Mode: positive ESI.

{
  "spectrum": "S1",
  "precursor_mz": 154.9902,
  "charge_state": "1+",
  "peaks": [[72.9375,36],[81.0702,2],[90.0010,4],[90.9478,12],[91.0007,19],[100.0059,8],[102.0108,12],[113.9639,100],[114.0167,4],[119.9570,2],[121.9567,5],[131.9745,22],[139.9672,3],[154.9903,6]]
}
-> Likely iron adduct ion: FeC4H7N2O+. Elutes at 10.5 min.

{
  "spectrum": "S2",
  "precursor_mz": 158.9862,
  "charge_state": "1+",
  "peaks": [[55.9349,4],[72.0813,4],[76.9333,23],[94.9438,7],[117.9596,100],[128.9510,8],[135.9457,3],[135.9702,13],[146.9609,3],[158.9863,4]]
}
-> Likely inorganic or metal-containing ion. Elutes at 10.5 min.

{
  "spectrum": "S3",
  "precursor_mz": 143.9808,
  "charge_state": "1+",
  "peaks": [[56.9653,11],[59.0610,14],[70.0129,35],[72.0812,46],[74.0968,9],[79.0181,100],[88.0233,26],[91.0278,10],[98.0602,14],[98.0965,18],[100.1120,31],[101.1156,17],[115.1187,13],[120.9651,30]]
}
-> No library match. No confident formula. Elutes at 10.8 min.

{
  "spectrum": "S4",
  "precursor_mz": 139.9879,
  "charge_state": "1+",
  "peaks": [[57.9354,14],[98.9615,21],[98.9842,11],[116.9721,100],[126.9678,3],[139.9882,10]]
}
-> Likely inorganic or metal-containing ion. Elutes at 10.8 min.

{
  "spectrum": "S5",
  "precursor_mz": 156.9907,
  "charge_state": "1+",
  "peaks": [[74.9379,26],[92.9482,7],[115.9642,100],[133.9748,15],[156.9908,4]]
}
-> Likely inorganic or metal-containing ion. Elutes at 10.8 min.

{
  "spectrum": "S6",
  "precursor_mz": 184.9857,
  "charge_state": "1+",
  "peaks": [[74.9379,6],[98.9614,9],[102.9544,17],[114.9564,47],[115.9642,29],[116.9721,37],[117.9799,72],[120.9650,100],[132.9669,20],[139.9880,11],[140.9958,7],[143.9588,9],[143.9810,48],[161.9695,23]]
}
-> Likely inorganic or metal-containing ion. Elutes at 10.9 min.

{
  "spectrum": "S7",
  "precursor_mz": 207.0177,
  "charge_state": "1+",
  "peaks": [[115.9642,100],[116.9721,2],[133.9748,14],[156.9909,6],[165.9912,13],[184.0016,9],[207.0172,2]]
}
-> Likely inorganic or metal-containing ion. Elutes at 10.9 min.

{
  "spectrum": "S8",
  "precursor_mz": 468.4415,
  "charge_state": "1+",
  "peaks": [[57.0706,4,"C4H9+"],[62.0606,18,"C2H8NO+"],[81.0704,3,"C6H9+"],[83.0856,2],[84.0810,6,"C5H10N+"],[85.0650,9,"C5H9O+"],[102.0915,22,"C5H12NO+"],[123.1169,5,"C9H15+"],[128.1072,2],[184.1696,2],[311.2948,58,"C20H39O2+"],[328.3217,14,"C20H42NO2+"],[368.3527,80,"C23H46NO2+"],[468.4417,100,"C29H58NO3+ precursor"]]
}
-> Likely CCCCCCCCCCCCCCCCCC(=O)OCCN1C(C)(C)CC(O)CC1(C)C or a close isomer (C29H57NO3, [M+H]+). Elutes at 10.9 min.
Structure candidates for C29H57NO3 [M+H]+, most likely first: CCCCCCCCCCCCCCCCCC(=O)OCCN1C(C)(C)CC(O)CC1(C)C (72%); other (28%)

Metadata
Mass spectrometer: Q Exactive
This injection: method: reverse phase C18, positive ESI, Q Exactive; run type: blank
Dataset: Burger ingredients common human diet
